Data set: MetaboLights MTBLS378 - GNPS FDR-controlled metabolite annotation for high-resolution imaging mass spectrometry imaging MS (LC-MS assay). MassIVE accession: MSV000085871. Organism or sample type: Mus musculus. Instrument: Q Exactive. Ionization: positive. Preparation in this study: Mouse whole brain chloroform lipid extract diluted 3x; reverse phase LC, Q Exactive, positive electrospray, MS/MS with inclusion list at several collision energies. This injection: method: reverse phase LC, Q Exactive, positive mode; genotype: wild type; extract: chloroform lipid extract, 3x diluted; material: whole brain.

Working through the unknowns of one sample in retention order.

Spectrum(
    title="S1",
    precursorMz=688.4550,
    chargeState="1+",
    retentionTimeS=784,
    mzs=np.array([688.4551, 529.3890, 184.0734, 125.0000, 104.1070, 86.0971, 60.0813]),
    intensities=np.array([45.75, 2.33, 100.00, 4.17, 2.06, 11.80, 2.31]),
    ann=["C36H67NO9P+ (precursor)", "", "", "C2H6O4P+", "", "C5H12N+", ""]
)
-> Tentative composition C36H67NO9P+.

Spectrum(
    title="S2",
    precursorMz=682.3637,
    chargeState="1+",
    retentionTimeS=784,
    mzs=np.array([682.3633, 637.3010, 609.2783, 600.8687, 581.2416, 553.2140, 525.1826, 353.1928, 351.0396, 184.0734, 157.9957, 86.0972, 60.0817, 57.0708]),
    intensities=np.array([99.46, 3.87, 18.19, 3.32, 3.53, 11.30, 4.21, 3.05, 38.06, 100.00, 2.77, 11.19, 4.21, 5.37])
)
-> Small ions: 86.0972 C5H12N+, 57.0708 C4H9+.

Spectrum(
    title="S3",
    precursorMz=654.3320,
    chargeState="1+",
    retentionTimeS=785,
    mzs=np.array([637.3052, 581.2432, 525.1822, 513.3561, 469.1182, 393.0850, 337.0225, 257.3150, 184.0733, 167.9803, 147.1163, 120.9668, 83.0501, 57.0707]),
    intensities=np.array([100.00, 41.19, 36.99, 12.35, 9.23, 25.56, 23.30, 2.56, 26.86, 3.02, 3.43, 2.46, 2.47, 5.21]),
    ann=["C33H51O8P2+ loss of NH3", "C29H43O8P2+ loss of C4H11N", "C25H35O8P2+ loss of C8H19N", "", "C21H27O8P2+ loss of C12H27N", "", "", "", "", "", "", "", "", "C4H9+"]
)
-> Tentative composition C33H54NO8P2+.

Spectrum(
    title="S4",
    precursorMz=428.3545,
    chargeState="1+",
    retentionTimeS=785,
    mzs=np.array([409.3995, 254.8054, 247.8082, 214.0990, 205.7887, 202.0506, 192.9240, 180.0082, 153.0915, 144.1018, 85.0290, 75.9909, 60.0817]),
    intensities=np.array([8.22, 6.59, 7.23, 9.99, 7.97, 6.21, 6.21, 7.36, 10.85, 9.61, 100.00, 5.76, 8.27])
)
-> Small ions: 85.0290 C4H5O2+, 60.0817 C3H10N+. Possible markers: 85.0290 (the acylcarnitine marker).

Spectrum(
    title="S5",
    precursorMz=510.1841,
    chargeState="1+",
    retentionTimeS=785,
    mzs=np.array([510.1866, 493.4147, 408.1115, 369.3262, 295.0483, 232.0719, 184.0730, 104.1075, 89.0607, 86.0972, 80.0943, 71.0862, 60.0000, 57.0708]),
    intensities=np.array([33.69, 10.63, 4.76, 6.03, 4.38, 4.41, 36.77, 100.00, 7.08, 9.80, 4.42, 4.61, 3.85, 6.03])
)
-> Small ions: 104.1075 C5H14NO+, 89.0607 C4H9O2+, 86.0972 C5H12N+, 57.0708 C4H9+. Possible markers: 104.1075 (choline). Candidate ion formulas, none certain: C24H29N3NaO8+ (77% of fragment height).

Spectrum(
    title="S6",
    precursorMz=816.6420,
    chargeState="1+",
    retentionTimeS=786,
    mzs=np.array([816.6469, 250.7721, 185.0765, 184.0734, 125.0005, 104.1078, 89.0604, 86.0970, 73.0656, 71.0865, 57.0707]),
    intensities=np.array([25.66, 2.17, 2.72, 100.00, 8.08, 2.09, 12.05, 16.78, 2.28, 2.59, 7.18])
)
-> Small ions: 89.0604 C4H9O2+, 86.0970 C5H12N+, 57.0707 C4H9+.

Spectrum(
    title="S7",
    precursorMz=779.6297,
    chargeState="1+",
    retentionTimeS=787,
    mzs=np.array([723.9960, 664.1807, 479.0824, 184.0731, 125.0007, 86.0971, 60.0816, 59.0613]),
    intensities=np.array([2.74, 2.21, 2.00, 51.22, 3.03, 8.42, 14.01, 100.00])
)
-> Small ions: 86.0971 C5H12N+, 60.0816 C3H10N+, 59.0613 C2H7N2+.

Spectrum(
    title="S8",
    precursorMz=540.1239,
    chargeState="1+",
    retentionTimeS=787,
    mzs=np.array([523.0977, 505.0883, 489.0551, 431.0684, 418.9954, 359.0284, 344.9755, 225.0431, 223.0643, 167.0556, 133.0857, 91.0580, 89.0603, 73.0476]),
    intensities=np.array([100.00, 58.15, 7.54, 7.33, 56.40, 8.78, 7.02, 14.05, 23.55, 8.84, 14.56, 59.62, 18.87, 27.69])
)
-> Neutral losses: H2O + NH3 to 505.0883. Small ions: 89.0603 C4H9O2+. Possible markers: 89.0603 (polyethylene glycol unit).

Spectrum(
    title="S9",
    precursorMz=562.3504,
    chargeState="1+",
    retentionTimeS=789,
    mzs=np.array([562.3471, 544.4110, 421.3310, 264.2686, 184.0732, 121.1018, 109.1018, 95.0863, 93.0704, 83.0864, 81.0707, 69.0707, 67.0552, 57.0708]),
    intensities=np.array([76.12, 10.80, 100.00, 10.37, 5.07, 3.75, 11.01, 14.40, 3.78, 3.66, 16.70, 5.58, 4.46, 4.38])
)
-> Small ions: 109.1018 C8H13+, 95.0863 C7H11+, 81.0707 C6H9+, 69.0707 C5H9+.

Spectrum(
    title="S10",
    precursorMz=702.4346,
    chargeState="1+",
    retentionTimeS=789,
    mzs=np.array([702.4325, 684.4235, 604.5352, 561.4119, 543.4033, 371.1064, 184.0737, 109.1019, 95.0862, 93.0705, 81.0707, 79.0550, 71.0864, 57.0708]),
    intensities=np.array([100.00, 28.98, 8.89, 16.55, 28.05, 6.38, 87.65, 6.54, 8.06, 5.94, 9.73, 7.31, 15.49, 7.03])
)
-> Candidate ion formulas, none certain: C36H65NO10P+ (75% of fragment height); C41H61NNaO7+ (75% of fragment height). The first would be C36H64NO10P as [M+H]+. Assuming C36H65NO10P+: fragments: 684.4235 C36H63NO9P+, 543.4033 C27H60O8P+, 371.1064 C20H20O5P+, 109.1019 C8H13+, 95.0862 C7H11+, 93.0705 C7H9+, 81.0707 C6H9+, 79.0550 C6H7+, 71.0864 C5H11+, 57.0708 C4H9+.

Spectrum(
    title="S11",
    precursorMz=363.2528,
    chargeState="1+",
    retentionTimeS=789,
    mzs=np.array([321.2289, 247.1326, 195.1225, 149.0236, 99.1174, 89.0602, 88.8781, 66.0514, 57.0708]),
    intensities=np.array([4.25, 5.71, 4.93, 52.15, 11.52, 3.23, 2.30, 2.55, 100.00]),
    ann=["", "", "", "C8H5O3+", "C7H15+", "", "", "", "C4H9+"]
)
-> [M+H]+ of C22H34O4; a weak lead is Diheptyl phthalate, CCCCCCCOC(=O)c1ccccc1C(=O)OCCCCCCC or something close to it.
Structure candidates for C22H34O4 [M+H]+, most likely first: Diisoheptyl phthalate, CC(C)CCCCOC(=O)c1ccccc1C(=O)OCCCCC(C)C (30%); Diheptyl phthalate, CCCCCCCOC(=O)c1ccccc1C(=O)OCCCCCCC (13%); bis(4,4-dimethylpentyl) benzene-1,2-dicarboxylate, CC(C)(C)CCCOC(=O)c1ccccc1C(=O)OCCCC(C)(C)C (8%); bis(2-ethylpentyl) benzene-1,2-dicarboxylate, CCCC(CC)COC(=O)c1ccccc1C(=O)OCC(CC)CCC (5%); bis(4-methylhexyl) benzene-1,2-dicarboxylate, CCC(C)CCCOC(=O)c1ccccc1C(=O)OCCCC(C)CC (5%); not listed (39%)

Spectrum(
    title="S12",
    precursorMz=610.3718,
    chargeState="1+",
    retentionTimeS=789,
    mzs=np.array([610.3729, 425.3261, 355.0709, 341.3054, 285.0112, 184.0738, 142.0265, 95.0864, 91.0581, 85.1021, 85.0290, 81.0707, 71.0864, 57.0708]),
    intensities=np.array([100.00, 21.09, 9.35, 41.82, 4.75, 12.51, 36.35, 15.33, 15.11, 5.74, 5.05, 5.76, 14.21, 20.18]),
    ann=["C29H57NO10P+ (precursor)", "C25H45O5+ loss of C4H12NO5P", "", "C21H41O3+", "", "", "C2H9NO4P+", "C7H11+", "", "C6H13+", "C4H5O2+", "C6H9+", "C5H11+", "C4H9+"]
)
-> Tentative composition C29H57NO10P+. The call may need more than this one scan.
Structure candidates for C29H56NO10P [M+H]+, most likely first: CCCCCCCCCCCCCCCCCC(=O)OCC(O)COP(=O)(O)OCC(NC(=O)CCCC)C(=O)O (13%); not listed (87%)

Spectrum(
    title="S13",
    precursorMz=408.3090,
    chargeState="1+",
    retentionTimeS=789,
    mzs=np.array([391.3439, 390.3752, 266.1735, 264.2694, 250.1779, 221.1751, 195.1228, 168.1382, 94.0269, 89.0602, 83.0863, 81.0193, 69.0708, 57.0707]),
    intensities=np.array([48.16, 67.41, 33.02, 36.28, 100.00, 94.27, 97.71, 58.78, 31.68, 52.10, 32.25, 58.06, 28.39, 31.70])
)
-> Small ions: 89.0602 C4H9O2+, 83.0863 C6H11+, 69.0708 C5H9+, 57.0707 C4H9+. Possible markers: 89.0602 (polyethylene glycol unit).

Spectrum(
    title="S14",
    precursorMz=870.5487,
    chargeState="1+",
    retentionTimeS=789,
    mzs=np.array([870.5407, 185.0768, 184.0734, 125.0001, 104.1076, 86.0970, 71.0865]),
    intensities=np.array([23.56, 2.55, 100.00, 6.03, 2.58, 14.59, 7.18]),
    ann=["", "", "", "C2H6O4P+", "", "C5H12N+", "C5H11+"]
)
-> Tentative composition C46H81NO12P+.
Structure candidates, most likely first: CCCCCC(O)C=CC1C(=O)CC(O)C1CCCCCCC(=O)OC(COC(=O)CCCCCCCCc1oc(CCC)c(C)c1C)COP(=O)(O)OCC[N+](C)(C)C as [M+H]+ (15%); CCCCCC(O)C=CC1C(=O)CC(O)C1CCCCCCC(=O)OCC(COP(=O)(O)OCC[N+](C)(C)C)OC(=O)CCCCCCCCc1oc(CCC)c(C)c1C as [M+H]+ (8%); CCC=CCC(C=CC1C2CC(OO2)C1CC=CCCCC(=O)OC(COC(=O)CCCCCCCC=CCCCCCCCC)COP(=O)([O-])OCC[N+](C)(C)C)OO as [M+H]+ (3%); not listed (74%)

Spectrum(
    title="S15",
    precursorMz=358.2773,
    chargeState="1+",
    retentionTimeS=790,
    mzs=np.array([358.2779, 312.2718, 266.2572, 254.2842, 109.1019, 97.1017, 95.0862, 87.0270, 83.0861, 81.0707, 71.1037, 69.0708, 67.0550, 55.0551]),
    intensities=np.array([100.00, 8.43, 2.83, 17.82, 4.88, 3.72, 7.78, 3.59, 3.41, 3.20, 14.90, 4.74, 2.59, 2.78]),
    ann=["C20H40NO2S+ (precursor)", "", "", "C17H36N+ loss of C3H4O2S", "C8H13+", "C7H13+", "C7H11+", "C4H7S+", "C6H11+", "C6H9+", "", "C5H9+", "C5H7+", "C4H7+"]
)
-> Tentative composition C20H40NO2S+.

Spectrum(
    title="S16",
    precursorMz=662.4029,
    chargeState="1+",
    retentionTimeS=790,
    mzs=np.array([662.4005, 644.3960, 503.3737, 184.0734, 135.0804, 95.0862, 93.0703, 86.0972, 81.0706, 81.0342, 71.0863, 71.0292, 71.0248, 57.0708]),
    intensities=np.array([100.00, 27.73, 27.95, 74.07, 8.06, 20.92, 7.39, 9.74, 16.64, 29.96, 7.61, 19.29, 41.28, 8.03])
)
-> Neutral losses: H2O to 644.3960. Small ions: 95.0862 C7H11+, 93.0703 C7H9+, 86.0972 C5H12N+, 81.0706 C6H9+, 81.0342 C5H5O+, 71.0863 C5H11+, 71.0248 C2H3N2O+, 57.0708 C4H9+.

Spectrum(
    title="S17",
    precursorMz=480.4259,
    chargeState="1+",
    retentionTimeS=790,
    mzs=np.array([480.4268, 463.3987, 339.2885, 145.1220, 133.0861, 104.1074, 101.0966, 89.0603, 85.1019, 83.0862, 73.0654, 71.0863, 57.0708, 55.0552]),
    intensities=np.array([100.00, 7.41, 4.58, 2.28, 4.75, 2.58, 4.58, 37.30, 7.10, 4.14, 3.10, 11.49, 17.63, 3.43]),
    ann=["C26H58NO6+ (precursor)", "", "", "C8H17O2+", "", "", "C6H13O+", "", "C6H13+", "C6H11+", "C4H9O+", "C5H11+", "C4H9+", "C4H7+"]
)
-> [M+NH4]+ of C26H54O6; a weak lead is CCCCCCCCCCCCOCCOCCOCCOCCOCCOCCCC or something close to it. Likely class: Organooxygen compounds.
Structure candidates for C26H54O6 [M+NH4]+, most likely first: CCCCCCCCCCCCOCCOCCOCCOCCOCCOCCCC (67%); not listed (33%)

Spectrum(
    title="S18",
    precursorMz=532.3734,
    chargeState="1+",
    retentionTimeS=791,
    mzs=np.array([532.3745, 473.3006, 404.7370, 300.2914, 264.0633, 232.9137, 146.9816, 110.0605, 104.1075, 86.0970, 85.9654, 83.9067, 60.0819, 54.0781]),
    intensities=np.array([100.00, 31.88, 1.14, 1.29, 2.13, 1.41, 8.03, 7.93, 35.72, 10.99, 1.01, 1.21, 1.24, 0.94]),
    ann=["C26H56NNaO6P+ (precursor)", "C23H47NaO6P+ loss of C3H9N", "", "", "", "", "C2H5NaO4P+", "C6H8NO+", "C5H14NO+", "C5H12N+", "", "", "", ""]
)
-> Likely the lipid LPC O-18:0 (C26H56NO6P, [M+Na]+).

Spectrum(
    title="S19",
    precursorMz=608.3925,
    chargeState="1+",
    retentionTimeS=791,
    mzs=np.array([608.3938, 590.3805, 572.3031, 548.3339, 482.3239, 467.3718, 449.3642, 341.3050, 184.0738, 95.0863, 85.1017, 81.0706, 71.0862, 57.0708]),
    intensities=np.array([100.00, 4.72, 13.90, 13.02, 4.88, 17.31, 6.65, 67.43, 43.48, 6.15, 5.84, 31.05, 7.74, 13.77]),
    ann=["C30H59NO9P+ (precursor)", "", "", "", "", "", "C28H49O4+ loss of C2H10NO5P", "C21H41O3+", "", "C7H11+", "C6H13+", "C6H9+", "C5H11+", "C4H9+"]
)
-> Tentative composition C30H59NO9P+. The call may need more than this one scan.

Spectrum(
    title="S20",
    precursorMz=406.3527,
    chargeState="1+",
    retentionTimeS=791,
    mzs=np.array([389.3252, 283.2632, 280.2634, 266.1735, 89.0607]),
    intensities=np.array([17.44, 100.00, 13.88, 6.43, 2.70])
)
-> Tentative composition C22H48NO5+. Some main peaks are unassigned, so the spectrum may be mixed.

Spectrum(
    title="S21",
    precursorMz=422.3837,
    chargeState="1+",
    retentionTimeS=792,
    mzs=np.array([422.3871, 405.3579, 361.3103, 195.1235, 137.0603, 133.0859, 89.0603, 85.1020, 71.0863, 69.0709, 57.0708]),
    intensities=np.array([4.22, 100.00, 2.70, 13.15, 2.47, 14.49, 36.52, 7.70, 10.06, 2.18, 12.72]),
    ann=["C23H52NO5+ (precursor)", "C23H49O5+ loss of NH3", "", "C8H19O5+", "", "", "", "C6H13+", "C5H11+", "", "C4H9+"]
)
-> [M+NH4]+ of C23H48O5; a weak lead is 2-[2-[2-(2-pentadecoxyethoxy)ethoxy]ethoxy]ethanol, CCCCCCCCCCCCCCCOCCOCCOCCOCCO or something close to it. Likely class: Organooxygen compounds.
Structure candidates for C23H48O5 [M+NH4]+, most likely first: 2-[2-[2-(2-pentadecoxyethoxy)ethoxy]ethoxy]ethanol, CCCCCCCCCCCCCCCOCCOCCOCCOCCO (69%); not listed (31%)

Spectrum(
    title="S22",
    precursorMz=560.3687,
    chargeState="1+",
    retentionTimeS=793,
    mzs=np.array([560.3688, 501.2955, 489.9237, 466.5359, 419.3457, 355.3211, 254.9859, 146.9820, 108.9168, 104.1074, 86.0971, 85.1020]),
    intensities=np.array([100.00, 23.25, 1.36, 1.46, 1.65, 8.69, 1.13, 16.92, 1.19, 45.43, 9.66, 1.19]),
    ann=["C27H56NNaO7P+ (precursor)", "C24H47NaO7P+ loss of C3H9N", "", "", "", "C22H43O3+", "", "C2H5NaO4P+", "", "C5H14NO+", "C5H12N+", ""]
)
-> Likely the lipid LPC 19:0 (C27H56NO7P, [M+Na]+).

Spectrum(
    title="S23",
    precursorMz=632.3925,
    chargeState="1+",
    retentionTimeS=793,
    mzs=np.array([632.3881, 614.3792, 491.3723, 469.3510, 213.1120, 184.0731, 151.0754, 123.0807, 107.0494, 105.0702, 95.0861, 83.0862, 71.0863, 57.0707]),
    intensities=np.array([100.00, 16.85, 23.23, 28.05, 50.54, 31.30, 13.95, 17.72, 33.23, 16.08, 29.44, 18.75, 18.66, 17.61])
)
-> Small ions: 123.0807 C8H11O+, 107.0494 C7H7O+, 105.0702 C8H9+, 95.0861 C7H11+, 83.0862 C6H11+, 71.0863 C5H11+, 57.0707 C4H9+. Candidate ion formulas, none certain: C34H54N3O8+ (92% of fragment height).

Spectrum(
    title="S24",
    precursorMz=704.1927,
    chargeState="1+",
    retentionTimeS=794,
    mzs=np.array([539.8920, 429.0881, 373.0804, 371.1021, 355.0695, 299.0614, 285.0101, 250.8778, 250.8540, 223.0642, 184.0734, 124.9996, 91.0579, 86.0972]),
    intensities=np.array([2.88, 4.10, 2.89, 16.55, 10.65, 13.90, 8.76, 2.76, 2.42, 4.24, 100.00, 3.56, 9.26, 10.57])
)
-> Reads as siloxane background ion.

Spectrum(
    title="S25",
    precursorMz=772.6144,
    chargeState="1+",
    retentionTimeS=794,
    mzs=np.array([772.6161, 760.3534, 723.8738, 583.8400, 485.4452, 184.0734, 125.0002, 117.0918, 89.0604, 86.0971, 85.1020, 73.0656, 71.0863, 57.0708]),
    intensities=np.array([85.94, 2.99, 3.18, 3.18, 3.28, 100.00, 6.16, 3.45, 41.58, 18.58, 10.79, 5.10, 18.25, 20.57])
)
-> Small ions: 89.0604 C4H9O2+, 86.0971 C5H12N+, 85.1020 C6H13+, 73.0656 C4H9O+, 71.0863 C5H11+, 57.0708 C4H9+. Possible markers: 89.0604 (polyethylene glycol unit).

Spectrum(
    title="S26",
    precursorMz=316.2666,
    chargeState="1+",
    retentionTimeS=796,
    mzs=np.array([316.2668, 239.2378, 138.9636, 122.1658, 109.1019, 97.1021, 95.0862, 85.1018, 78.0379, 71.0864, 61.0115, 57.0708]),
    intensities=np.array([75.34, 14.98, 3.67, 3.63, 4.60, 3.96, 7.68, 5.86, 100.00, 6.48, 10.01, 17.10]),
    ann=["C18H38NOS+ (precursor)", "C16H31O+ loss of C2H7NS", "", "", "C8H13+", "", "C7H11+", "C6H13+", "C2H8NS+", "C5H11+", "C2H5S+", "C4H9+"]
)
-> [M+H]+ of C18H37NOS; a weak lead is N-(2-sulfanylethyl)hexadecanamide, CCCCCCCCCCCCCCCC(=O)NCCS or something close to it.
Structure candidates for C18H37NOS [M+H]+, most likely first: N-(2-sulfanylethyl)hexadecanamide, CCCCCCCCCCCCCCCC(=O)NCCS (64%); S-(2-aminoethyl) hexadecanethioate, CCCCCCCCCCCCCCCC(=O)SCCN (6%); not listed (30%)

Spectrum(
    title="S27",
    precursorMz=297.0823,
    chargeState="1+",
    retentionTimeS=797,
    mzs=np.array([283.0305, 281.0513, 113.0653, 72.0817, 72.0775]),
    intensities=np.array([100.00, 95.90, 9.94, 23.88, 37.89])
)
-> Tentative composition C12H13F3N2NaO2+. Some main peaks are unassigned, so the spectrum may be mixed.

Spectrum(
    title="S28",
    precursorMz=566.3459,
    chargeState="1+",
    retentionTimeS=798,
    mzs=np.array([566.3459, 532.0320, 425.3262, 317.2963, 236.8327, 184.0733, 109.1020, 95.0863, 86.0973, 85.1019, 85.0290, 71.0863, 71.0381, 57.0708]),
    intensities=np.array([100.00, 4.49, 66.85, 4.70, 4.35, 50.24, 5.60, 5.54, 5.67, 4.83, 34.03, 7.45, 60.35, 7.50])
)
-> Small ions: 109.1020 C8H13+, 95.0863 C7H11+, 86.0973 C5H12N+, 85.1019 C6H13+, 85.0290 C4H5O2+, 71.0863 C5H11+.

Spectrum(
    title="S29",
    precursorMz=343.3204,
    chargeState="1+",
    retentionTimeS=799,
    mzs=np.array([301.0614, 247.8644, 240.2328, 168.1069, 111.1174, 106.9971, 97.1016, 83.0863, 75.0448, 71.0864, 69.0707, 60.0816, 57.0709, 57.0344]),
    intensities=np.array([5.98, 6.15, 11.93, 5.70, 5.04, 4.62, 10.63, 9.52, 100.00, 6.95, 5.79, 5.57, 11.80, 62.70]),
    ann=["", "", "", "", "C8H15+", "", "C7H13+", "C6H11+", "C3H7O2+", "C5H11+", "C5H9+", "", "C4H9+", "C3H5O+"]
)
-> A weak lead: MG O-18:1, C21H42O3, [M+H]+.
